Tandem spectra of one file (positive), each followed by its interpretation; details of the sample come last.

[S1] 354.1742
strong (>30%): 135.1014 [C6H15O3+] 291.1429 [C13H23O7+ loss of CH5NO2] 337.1478 [C14H25O9+ loss of NH3]
medium (5-30%): 89.0632 115.0419 117.0939 131.0706 [C6H11O3+] 133.0896 139.0050 176.0587 177.1164 183.0271 [C8H7O5+] 185.0403 191.0729 223.0773 229.0610 243.1106 247.0912 272.1449 276.2083 285.2704 291.0899 292.1456 305.1612 319.1405 320.1255 334.1834 354.1738 [C14H28NO9+ precursor]
-> Likely formula C14H24O9 ([M+NH4]+, ion C14H28NO9+). Class: Carboxylic acids and derivatives. A better scan would help confirm this. Observed at 3.2 min.
Possible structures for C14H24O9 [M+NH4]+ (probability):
- CCOCCOCCOC(=O)CC(O)(CC(=O)OCC)C(=O)O (0.39)
- something else (0.61)

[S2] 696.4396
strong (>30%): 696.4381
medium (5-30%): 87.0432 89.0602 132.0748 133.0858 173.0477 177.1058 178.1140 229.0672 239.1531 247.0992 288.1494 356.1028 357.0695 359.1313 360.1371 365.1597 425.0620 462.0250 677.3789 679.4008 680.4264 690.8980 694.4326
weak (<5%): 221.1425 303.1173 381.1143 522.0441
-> Ion formula probably C30H66NO16+. A better scan would help confirm this. Observed at 3.2 min.

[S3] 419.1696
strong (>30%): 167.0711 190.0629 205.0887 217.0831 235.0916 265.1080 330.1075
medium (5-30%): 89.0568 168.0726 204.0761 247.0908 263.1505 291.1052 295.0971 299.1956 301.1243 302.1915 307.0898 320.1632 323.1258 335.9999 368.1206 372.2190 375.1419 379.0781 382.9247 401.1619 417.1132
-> Ion formula C22H27O8+; adduct and structure open. Some main peaks are unassigned, so the spectrum may be mixed. Observed at 3.3 min.

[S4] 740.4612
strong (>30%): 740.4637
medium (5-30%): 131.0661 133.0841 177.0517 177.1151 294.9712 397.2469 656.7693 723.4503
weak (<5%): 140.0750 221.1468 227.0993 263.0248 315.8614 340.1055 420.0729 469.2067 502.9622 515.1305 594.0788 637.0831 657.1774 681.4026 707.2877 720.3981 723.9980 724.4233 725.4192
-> Ion formula probably C32H70NO17+. A better scan would help confirm this. Observed at 3.3 min.

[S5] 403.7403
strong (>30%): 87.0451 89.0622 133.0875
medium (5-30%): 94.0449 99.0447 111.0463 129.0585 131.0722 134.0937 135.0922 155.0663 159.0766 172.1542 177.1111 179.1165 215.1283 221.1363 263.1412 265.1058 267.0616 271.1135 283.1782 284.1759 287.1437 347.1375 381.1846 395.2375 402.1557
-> Small ions: 172.1542 C7H18N5+, 99.0447 C5H7O2+, 87.0451 C4H7O2+. Formula: undetermined. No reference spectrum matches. Observed at 3.3 min.

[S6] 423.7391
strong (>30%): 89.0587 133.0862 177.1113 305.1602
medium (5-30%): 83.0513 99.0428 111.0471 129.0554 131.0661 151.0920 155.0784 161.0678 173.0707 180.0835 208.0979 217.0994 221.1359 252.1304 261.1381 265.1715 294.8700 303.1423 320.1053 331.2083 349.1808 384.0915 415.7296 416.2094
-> Small ions: 133.0862 C6H13O3+, 89.0587 C4H9O2+. Often a marker: 133.0862 (polyethylene glycol unit), 89.0587 (polyethylene glycol unit); isomers are possible. Formula: undetermined. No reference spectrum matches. Observed at 3.4 min.

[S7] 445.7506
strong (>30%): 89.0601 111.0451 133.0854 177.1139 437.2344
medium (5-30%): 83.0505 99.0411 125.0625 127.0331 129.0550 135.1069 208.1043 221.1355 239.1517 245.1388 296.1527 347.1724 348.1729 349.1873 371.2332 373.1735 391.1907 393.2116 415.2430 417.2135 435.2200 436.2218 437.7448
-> Small ions: 129.0550 C6H9O3+, 89.0601 C4H9O2+. Often a marker: 89.0601 (polyethylene glycol unit); isomers are possible. Formula: undetermined. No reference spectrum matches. Observed at 3.4 min.

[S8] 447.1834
strong (>30%): 447.1852 [C20H31O11+ precursor]
medium (5-30%): 89.0601 [C4H9O2+] 133.0851 [C6H13O3+] 175.0984 177.1137
weak (<5%): 87.0420 131.0681 134.0950 135.1062 155.0701 [C8H11O3+] 173.0841 195.1233 [C8H19O5+] 199.0925 221.1382 [C10H21O5+] 223.1342 233.0846 237.1131 [C13H17O4+] 239.1519 243.1225 [C12H19O5+] 271.0814 [C12H15O7+] 283.1713 305.1475 307.1724 [C14H27O7+] 307.6718 371.2312 387.1625 [C18H27O9+ loss of C2H4O2] 401.1740 439.2521
-> Ion formula probably C20H31O11+. A better scan would help confirm this. Observed at 3.4 min.

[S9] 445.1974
strong (>30%): 137.0607 179.0699 [C10H11O3+] 355.1545 [C21H23O5+ loss of C2H6N2O2] 356.1654 373.1650 [C21H25O6+ loss of C2H4N2O] 385.1555
medium (5-30%): 80.9460 131.0704 [C6H11O3+] 163.0802 175.0891 177.0889 207.1083 213.1120 [C11H17O4+] 238.1138 251.0939 [C16H13NO2+•] 263.0914 [C14H15O5+] 329.1554 367.1557 [C22H23O5+ loss of CH6N2O2] 368.1559 [C17H24N2O7+•] 374.1611 375.1663 [C20H25NO6+•] 386.1630 390.9152 391.2144 409.1079 412.2404 430.1656 442.9632
-> Ion formula probably C23H29N2O7+. A better scan would help confirm this. Observed at 3.6 min.

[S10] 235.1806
strong (>30%): 86.0971 [C5H12N+] 235.1791 [C14H23N2O+ precursor]
medium (5-30%): 186.9666 212.9546
weak (<5%): 206.9778 230.9602
-> Likely formula C14H22N2O ([M+H]+, ion C14H23N2O+). Class: Benzene and substituted derivatives. Observed at 3.7 min.

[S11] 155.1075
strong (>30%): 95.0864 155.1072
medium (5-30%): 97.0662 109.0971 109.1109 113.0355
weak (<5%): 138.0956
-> Ion formula probably C9H15O2+. Observed at 3.7 min.

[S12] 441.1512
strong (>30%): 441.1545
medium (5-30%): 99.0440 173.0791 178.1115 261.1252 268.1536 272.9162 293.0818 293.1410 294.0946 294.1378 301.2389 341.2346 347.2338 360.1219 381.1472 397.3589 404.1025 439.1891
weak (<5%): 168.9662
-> Ion formula probably C22H26NaO8+. Observed at 3.8 min.

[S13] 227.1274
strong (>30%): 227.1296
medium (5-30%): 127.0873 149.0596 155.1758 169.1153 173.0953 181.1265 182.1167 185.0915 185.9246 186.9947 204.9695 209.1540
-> Losses from the precursor: 3 H2O to 173.0953. Formula: undetermined. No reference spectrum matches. Observed at 3.8 min.

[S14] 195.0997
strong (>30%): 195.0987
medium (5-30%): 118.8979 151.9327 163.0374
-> Ion formula probably C9H16NaO3+. A better scan would help confirm this. Observed at 3.9 min.

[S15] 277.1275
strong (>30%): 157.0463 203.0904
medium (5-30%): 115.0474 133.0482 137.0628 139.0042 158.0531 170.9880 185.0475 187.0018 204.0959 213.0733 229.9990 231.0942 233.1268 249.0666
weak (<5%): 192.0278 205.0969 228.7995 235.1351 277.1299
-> Ion formula C12H21O7+; adduct and structure open. A better scan would help confirm this. Some main peaks are unassigned, so the spectrum may be mixed. Observed at 3.9 min.

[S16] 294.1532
strong (>30%): 157.0506 203.0915 [C9H15O5+ loss of C3H9NO2] 277.1287 [C12H21O7+ loss of NH3] 278.1335
medium (5-30%): 100.9907 101.0592 [C5H9O2+] 157.0171 193.1620 204.0915 213.0692 231.0831 240.0640 247.0424 248.0101 259.1629 270.9592 279.1439
weak (<5%): 133.0410 157.1555 158.0505 232.0834 247.0711
-> Ion formula probably C12H24NO7+. Another ion of the same compound would help confirm this. Observed at 3.9 min.

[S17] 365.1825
strong (>30%): 157.0490 [C7H9O4+] 203.0923 [C9H15O5+]
medium (5-30%): 115.0380 [C5H7O3+] 117.0865 129.0197 135.1005 [C6H15O3+] 158.0500 184.1135 201.0740 [C9H13O5+] 202.0797 213.0709 229.1071 [C11H17O5+] 231.0797 234.1134 237.0591 [C8H13O8+] 250.1154 261.0763 267.1407 275.1068 291.1461 299.2574 301.1214 302.1126 317.1963 320.1487 341.2379 359.2227 365.1819 [C16H29O9+ precursor]
-> Likely formula C16H28O9 ([M+H]+, ion C16H29O9+). A better scan would help confirm this. Observed at 4.0 min.
Possible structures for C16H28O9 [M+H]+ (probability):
- CCOCCOCCOC(=O)CC(O)(CC(=O)OCC)C(=O)OCC (in silico) (0.15)
- something else (0.85)

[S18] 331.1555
strong (>30%): 201.0459 [C13H10Cl+]
medium (5-30%): 165.0667 166.0835 167.0676 171.0144 173.0549 181.0776 [C11H14Cl+] 191.1120 195.1000 202.0472 203.0444 221.0417 273.0471
weak (<5%): 296.2021 308.2163 329.1476 329.1755 329.2050
-> Likely formula C19H23ClN2O ([M+H]+, ion C19H24ClN2O+). A better scan would help confirm this. Observed at 4.1 min.
Possible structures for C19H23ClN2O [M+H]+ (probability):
- 2-[4-[(4-chlorophenyl)-phenylmethyl]piperazin-1-yl]ethanol, OCCN1CCN(C(c2ccccc2)c2ccc(Cl)cc2)CC1 (0.12)
- 1-[4-[(4-chlorophenyl)-phenylmethyl]piperazin-1-yl]ethanol, CC(O)N1CCN(C(c2ccccc2)c2ccc(Cl)cc2)CC1 (0.03)
- something else (0.85)

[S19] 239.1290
strong (>30%): 163.0758 [C10H11O2+ loss of C3H8O2]
medium (5-30%): 91.0514 105.0155 164.0748 213.0611 231.0223
-> Likely formula C13H18O4 ([M+H]+, ion C13H19O4+). A better scan would help confirm this. Observed at 4.1 min.
Possible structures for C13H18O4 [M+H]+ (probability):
- 1-(2-hydroxypropoxy)propan-2-yl benzoate, CC(O)COCC(C)OC(=O)c1ccccc1 (0.29)
- 3-(3-hydroxypropoxy)propyl benzoate, O=C(OCCCOCCCO)c1ccccc1 (0.10)
- 2-(2-hydroxypropoxy)propyl benzoate, CC(O)COC(C)COC(=O)c1ccccc1 (0.05)
- 1-(1-hydroxypropan-2-yloxy)propan-2-yl benzoate, CC(CO)OCC(C)OC(=O)c1ccccc1 (0.05)
- 2-(1-hydroxypropan-2-yloxy)propyl benzoate, CC(CO)OC(C)COC(=O)c1ccccc1 (0.03)
- something else (0.48)

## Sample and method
Source: Homo sapiens
Instrument: maXis
Preparation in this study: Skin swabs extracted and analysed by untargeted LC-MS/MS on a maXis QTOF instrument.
Clinical group: psoriasis
Material: skin swab
Project: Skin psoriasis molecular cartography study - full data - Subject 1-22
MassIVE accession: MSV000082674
